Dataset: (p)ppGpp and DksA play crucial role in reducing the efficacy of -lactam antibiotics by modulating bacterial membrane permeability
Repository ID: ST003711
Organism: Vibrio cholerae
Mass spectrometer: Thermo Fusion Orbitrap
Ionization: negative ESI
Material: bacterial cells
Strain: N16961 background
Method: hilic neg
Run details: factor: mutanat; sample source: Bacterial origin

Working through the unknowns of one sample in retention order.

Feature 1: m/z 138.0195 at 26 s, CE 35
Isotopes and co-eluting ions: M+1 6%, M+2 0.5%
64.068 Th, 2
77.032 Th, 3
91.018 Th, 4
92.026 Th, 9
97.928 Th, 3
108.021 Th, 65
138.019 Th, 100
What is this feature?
Ion C6H4NO3-, likely [M-H]- of C6H5NO3; structure open.

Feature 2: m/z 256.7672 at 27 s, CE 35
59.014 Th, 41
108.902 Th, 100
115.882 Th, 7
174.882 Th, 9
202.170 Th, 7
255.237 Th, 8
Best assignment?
Likely inorganic or metal-containing ion. A better scan would help confirm this. The spectrum may be mixed.

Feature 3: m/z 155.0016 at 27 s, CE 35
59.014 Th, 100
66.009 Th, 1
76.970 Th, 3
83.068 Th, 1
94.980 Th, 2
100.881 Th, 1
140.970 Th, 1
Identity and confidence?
Tentative composition C3H7O5S-. The call may need more than this one scan.
Peak formulas, by exact mass: m/z 59.014 C2H3O2-
Ranked candidates for C3H8O5S [M-H]-: LLQ, O=S(=O)(O)CC(O)CO: 0.39 | none of these: 0.61

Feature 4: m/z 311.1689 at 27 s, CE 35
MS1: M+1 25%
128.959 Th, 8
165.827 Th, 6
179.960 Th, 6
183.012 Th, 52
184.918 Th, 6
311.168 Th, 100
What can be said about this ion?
Ion C17H27O3S-, likely [M-H]- of C17H28O3S; structure open. Likely class: Benzene and substituted derivatives. A better scan would help confirm this.
Peak formulas, by exact mass: m/z 311.168 C17H27O3S- (precursor) | m/z 183.012 C8H7O3S-
Ranked candidates for C17H28O3S [M-H]-: 4-undecan-3-ylbenzenesulfonic acid, CCCCCCCCC(CC)c1ccc(S(=O)(=O)O)cc1: 0.12 | 4-undecan-6-ylbenzenesulfonic acid, CCCCCC(CCCCC)c1ccc(S(=O)(=O)O)cc1: 0.10 | C11-LAS, CCCCCCC(CCCC)c1ccc(S(=O)(=O)O)cc1: 0.06 | 4-undecan-2-ylbenzenesulfonic acid, CCCCCCCCCC(C)c1ccc(S(=O)(=O)O)cc1: 0.06 | none of these: 0.66

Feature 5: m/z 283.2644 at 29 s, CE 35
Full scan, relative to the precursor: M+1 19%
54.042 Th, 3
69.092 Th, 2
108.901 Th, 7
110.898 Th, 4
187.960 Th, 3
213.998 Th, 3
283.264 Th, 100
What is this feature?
Tentative composition C18H35O2-.

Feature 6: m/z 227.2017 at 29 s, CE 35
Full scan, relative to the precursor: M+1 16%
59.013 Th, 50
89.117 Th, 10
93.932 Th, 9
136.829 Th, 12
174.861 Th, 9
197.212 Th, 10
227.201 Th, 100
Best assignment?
Ion C14H27O2-, likely [M-H]- of C14H28O2; structure open.
Peak formulas, by exact mass: m/z 227.201 C14H27O2- (precursor) | m/z 59.013 C2H3O2-
Ranked candidates for C14H28O2 [M-H]-: Dodecyl acetate, CCCCCCCCCCCCOC(C)=O: 0.13 | none of these: 0.87

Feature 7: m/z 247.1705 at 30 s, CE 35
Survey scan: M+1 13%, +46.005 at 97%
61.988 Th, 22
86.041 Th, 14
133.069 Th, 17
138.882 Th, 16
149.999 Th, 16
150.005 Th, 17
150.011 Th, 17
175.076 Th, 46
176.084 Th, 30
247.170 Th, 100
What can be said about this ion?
Tentative composition C16H23O2-.

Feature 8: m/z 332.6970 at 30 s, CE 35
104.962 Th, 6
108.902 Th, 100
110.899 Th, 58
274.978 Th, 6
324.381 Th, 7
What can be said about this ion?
Likely inorganic or metal-containing ion.

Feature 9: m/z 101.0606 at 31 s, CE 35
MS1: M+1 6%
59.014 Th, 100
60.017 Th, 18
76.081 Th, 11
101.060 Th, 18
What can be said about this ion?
Ion C5H9O2-, likely [M-H]- of C5H10O2; structure open. A better scan would help confirm this.
Peak formulas, by exact mass: m/z 101.060 C5H9O2- (precursor) | m/z 59.014 C2H3O2-
Ranked candidates for C5H10O2 [M-H]-: Isopropyl acetate, CC(=O)OC(C)C: 0.25 | Propyl acetate, CCCOC(C)=O: 0.14 | isovalerate, CC(C)CC(=O)O: 0.04 | pent-4-ene-2,2-diol, C=CCC(C)(O)O: 0.03 | none of these: 0.54

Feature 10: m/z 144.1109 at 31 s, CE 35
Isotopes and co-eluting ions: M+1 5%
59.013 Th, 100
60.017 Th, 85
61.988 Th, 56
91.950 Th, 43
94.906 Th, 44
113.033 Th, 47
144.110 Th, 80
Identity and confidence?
Tentative composition C8H15O2-. The selected precursor is its M+1 isotope peak.

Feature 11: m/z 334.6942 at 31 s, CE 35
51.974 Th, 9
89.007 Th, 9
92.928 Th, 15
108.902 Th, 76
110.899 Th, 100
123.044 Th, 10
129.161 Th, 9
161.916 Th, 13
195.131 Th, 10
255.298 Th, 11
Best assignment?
Likely inorganic or metal-containing ion.

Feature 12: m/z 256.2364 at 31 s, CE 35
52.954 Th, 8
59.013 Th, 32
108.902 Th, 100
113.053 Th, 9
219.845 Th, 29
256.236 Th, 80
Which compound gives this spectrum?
The ion is C16H31O2-. The selected precursor is its M+1 isotope peak. The spectrum may be mixed.

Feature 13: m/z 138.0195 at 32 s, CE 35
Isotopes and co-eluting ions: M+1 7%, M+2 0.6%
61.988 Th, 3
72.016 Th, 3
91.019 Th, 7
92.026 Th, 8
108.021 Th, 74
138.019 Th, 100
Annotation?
Ion C6H4NO3-, likely [M-H]- of C6H5NO3; structure open.

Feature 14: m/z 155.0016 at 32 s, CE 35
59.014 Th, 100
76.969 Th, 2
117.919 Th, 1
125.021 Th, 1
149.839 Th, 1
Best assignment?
Formula candidates: C3H7O5S- (score 0.43, explains 69%).

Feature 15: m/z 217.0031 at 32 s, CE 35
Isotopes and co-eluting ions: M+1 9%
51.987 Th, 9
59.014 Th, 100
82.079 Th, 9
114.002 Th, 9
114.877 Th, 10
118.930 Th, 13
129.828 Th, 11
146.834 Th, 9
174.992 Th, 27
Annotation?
Mass differences fit C2H2O to 174.992. Formula candidates: C4H11O6P2- (score 0.09, explains 27%).
